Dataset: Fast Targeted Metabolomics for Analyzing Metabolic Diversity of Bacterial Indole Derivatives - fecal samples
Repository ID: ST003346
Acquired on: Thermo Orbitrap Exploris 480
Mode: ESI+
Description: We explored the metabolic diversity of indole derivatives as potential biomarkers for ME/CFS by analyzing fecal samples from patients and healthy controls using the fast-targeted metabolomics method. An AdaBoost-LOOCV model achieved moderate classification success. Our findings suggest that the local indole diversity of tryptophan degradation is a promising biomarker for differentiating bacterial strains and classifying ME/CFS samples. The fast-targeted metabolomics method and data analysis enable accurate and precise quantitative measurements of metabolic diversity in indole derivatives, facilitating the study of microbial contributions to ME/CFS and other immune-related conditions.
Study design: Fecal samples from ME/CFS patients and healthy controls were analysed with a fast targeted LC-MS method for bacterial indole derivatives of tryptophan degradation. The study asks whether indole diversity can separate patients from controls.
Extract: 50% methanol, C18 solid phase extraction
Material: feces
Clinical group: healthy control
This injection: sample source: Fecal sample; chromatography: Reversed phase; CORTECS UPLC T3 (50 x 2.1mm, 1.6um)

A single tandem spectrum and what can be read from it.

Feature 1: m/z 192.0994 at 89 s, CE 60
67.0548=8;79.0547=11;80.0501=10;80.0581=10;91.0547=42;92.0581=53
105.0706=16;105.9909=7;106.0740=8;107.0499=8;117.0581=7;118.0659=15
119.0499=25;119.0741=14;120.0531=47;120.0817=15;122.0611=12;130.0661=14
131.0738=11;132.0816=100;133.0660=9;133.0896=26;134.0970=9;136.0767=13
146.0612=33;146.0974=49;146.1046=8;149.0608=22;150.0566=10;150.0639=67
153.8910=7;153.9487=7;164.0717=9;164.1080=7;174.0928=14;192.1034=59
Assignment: Fragments with one fitting formula: 118.0659 C8H8N+, 80.0501 C5H6N+, 79.0547 C6H7+, 67.0548 C5H7+.
